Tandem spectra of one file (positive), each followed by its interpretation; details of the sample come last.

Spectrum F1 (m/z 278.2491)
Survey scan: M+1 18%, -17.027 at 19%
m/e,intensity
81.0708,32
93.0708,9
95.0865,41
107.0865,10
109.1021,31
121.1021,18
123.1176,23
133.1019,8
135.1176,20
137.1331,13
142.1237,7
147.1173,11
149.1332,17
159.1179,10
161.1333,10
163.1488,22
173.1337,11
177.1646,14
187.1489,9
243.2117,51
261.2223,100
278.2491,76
Ion formula C18H32NO+; adduct and structure open. It comes off at 126 s. Energy setting: 25.
Assigned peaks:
278.2491: C18H32NO+ precursor
177.1646: C13H21+
163.1488: C12H19+
161.1333: C12H17+
149.1332: C11H17+
147.1173: C11H15+
142.1237: C8H16NO+
137.1331: C10H17+
135.1176: C10H15+
133.1019: C10H13+
123.1176: C9H15+
109.1021: C8H13+
107.0865: C8H11+
95.0865: C7H11+
93.0708: C7H9+
81.0708: C6H9+

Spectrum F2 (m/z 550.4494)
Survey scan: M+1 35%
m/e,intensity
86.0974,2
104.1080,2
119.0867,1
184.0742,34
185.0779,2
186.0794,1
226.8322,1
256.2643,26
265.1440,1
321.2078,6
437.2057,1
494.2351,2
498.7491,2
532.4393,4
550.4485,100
Mass differences fit H2O to 532.4393. Small ions: 104.1080 C5H14NO+, 86.0974 C5H12N+. It comes off at 127 s. Energy setting: 25.

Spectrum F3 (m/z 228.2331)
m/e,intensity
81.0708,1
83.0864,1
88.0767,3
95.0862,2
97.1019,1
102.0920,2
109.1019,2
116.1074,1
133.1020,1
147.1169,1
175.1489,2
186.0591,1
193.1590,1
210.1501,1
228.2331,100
[M+H]+ of C14H29NO; probably Tetradecanamide, CCCCCCCCCCCCCC(N)=O or a near isomer. Class: Fatty Acyls. It comes off at 127 s. Energy setting: 25.
Assigned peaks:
228.2331: C14H30NO+ precursor
116.1074: C6H14NO+
109.1019: C8H13+
102.0920: C5H12NO+
97.1019: C7H13+
95.0862: C7H11+
88.0767: C4H10NO+
83.0864: C6H11+
81.0708: C6H9+
Chance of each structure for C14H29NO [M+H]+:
Tetradecanamide, CCCCCCCCCCCCCC(N)=O (0.70)
not listed (0.30)

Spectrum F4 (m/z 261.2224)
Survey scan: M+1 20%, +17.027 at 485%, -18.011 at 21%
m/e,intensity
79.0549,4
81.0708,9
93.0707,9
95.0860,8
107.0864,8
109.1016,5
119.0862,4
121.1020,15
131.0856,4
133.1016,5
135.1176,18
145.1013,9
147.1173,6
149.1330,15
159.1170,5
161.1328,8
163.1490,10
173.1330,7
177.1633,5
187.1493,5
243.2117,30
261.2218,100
Mass differences fit H2O to 243.2117. Small ions: 163.1490 C12H19+, 135.1176 C10H15+, 119.0862 C9H11+, 109.1016 C8H13+, 107.0864 C8H11+, 95.0860 C7H11+, 93.0707 C7H9+, 81.0708 C6H9+, 79.0549 C6H7+. It comes off at 131 s. Energy setting: 25.

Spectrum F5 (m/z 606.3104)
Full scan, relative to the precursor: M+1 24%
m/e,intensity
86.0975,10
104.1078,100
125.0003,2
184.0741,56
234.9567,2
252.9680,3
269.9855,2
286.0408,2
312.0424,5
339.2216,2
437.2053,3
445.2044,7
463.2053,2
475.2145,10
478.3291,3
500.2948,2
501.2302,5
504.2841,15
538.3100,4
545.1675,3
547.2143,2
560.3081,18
Mass differences fit CH2O2 to 560.3081. Small ions: 104.1078 C5H14NO+, 86.0975 C5H12N+. It comes off at 133 s. Energy setting: 25.

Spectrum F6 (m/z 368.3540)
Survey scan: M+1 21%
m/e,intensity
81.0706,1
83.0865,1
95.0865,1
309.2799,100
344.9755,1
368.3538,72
Ion formula C23H46NO2+; adduct and structure open. It comes off at 135 s. Energy setting: 25.

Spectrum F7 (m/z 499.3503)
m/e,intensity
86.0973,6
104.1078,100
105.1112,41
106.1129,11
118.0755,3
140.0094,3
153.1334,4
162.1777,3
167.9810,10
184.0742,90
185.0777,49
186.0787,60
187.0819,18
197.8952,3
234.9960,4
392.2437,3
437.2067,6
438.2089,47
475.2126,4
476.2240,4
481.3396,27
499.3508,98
Small ions: 104.1078 C5H14NO+, 86.0973 C5H12N+. It comes off at 136 s. Energy setting: 25.

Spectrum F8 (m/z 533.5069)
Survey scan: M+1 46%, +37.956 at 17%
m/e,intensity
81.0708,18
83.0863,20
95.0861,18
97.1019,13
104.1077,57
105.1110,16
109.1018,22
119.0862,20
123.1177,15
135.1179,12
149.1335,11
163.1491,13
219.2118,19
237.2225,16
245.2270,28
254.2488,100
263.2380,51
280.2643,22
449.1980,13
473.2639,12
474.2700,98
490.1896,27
Small ions: 163.1491 C12H19+, 149.1335 C11H17+, 135.1179 C10H15+, 123.1177 C9H15+, 119.0862 C9H11+, 109.1018 C8H13+, 104.1077 C5H14NO+, 97.1019 C7H13+, 95.0861 C7H11+, 83.0863 C6H11+, 81.0708 C6H9+. It comes off at 143 s. Energy setting: 25.

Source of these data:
MS platform: Thermo Q Exactive Plus Orbitrap
Run type: pooled QC
Method: positive mode, reversed phase C18
Sample: material: Liver; chromatography: Reversed phase; ACQUITY UPLC CSH C18 (100 x 2.1mm,1.7um)
Dataset: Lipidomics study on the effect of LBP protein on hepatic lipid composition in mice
